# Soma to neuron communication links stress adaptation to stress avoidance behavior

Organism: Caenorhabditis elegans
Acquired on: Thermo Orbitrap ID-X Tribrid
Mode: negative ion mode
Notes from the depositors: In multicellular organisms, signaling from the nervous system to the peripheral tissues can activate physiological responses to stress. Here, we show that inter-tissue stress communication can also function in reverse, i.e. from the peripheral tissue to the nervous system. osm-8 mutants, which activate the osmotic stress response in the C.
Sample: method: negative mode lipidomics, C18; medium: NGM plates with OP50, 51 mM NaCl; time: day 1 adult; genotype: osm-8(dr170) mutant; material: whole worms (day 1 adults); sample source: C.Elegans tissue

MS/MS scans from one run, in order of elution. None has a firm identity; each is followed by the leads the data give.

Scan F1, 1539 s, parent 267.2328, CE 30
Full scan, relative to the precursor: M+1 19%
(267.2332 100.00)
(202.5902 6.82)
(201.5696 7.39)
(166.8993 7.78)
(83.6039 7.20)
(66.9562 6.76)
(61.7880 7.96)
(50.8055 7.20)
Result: Best ion formula, uncertain: C17H31O2-. This scan alone may not settle the call.

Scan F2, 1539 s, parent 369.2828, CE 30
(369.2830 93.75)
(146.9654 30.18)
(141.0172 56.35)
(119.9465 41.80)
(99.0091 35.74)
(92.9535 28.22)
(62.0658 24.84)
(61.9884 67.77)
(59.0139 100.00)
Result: Not annotated. The spectrum may be mixed.

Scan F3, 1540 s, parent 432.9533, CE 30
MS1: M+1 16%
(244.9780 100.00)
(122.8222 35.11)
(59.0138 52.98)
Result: Reads as inorganic or metal-containing ion. This scan alone may not settle the call. Estimated probability 0.78.

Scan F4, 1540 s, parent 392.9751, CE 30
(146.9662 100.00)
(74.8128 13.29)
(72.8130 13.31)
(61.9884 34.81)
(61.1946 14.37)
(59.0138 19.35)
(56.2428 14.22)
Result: Likely salt cluster ion: C6H9N2O12Na4-. Estimated probability 0.94. The spectrum may be mixed.

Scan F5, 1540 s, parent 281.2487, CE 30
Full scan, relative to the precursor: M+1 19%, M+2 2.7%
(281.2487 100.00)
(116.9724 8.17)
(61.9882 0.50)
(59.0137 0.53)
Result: Best ion formula, uncertain: C18H33O2-. This scan alone may not settle the call.

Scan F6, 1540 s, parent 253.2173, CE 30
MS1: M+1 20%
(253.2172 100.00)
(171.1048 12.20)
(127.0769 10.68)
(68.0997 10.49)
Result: Best ion formula, uncertain: C16H29O2-. This scan alone may not settle the call.

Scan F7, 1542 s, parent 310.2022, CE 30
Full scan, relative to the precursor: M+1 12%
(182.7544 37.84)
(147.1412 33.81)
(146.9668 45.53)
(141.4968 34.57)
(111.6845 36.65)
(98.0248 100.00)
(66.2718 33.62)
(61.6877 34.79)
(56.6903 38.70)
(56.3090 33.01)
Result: The ion is C17H28NO4-. This scan alone may not settle the call. Some main peaks are unassigned, so the spectrum may be mixed.

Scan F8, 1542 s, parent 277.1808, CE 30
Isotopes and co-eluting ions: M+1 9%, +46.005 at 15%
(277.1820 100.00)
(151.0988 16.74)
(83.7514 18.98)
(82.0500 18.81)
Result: The ion is C17H25O3-. This scan alone may not settle the call.

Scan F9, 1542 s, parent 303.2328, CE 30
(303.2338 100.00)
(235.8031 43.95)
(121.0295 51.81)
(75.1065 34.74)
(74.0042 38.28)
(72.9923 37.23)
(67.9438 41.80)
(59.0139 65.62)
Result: Best ion formula, uncertain: C20H31O2-. The spectrum may be mixed.

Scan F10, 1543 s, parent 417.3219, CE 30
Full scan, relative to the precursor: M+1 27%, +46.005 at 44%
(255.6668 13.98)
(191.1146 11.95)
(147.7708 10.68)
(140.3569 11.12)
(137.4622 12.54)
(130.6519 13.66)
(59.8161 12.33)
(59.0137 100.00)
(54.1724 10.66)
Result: The ion is C23H45O6-. This scan alone may not settle the call. Estimated probability 0.95.
Fragment ions: m/z 59.0137 C2H3O2-

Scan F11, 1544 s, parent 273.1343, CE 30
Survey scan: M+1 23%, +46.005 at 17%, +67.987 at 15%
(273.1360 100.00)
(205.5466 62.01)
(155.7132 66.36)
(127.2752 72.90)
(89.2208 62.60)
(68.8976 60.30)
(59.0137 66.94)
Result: Best ion formula, uncertain: C13H21O6-. This scan alone may not settle the call. Some main peaks are unassigned, so the spectrum may be mixed.

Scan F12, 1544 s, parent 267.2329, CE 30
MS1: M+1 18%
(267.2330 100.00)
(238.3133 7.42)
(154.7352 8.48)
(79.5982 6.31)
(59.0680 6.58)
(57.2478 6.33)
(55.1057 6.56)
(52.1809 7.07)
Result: Best ion formula, uncertain: C17H31O2-. This scan alone may not settle the call.

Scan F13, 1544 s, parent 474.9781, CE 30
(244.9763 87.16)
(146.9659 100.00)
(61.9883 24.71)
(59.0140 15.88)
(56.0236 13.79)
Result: Reads as inorganic or metal-containing ion. Estimated probability 0.80. The spectrum may be mixed.

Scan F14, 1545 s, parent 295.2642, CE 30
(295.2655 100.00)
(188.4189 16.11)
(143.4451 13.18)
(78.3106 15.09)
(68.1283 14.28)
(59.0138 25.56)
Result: Best ion formula, uncertain: C19H35O2-. This scan alone may not settle the call. The spectrum may be mixed.

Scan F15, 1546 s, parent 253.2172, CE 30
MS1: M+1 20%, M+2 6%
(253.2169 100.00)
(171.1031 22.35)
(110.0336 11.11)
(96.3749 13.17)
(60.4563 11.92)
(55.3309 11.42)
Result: Best ion formula, uncertain: C16H29O2-. This scan alone may not settle the call.

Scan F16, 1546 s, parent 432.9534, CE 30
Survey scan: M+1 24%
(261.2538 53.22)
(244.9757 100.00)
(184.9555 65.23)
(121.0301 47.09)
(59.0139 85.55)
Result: Reads as inorganic or metal-containing ion. This scan alone may not settle the call. Estimated probability 0.78.

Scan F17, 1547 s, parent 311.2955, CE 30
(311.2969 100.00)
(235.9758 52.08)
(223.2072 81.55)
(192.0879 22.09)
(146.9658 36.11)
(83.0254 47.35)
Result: C20H39O2-; most likely C20H40O2 as [M-H]-. No structure assigned. The spectrum may be mixed.

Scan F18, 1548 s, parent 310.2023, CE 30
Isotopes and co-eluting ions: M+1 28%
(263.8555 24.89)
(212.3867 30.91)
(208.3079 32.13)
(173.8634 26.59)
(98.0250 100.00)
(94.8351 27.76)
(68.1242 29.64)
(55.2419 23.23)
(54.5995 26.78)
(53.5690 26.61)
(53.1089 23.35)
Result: Best ion formula, uncertain: C17H28NO4-. Some main peaks are unassigned, so the spectrum may be mixed.

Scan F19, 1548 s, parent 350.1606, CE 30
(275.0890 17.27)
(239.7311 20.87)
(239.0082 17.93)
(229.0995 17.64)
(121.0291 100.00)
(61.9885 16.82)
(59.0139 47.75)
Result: Best ion formula, uncertain: C18H24NO6-. Estimated probability 0.89. The spectrum may be mixed.
Fragment ions: m/z 59.0139 C2H3O2- | m/z 121.0291 C7H5O2-
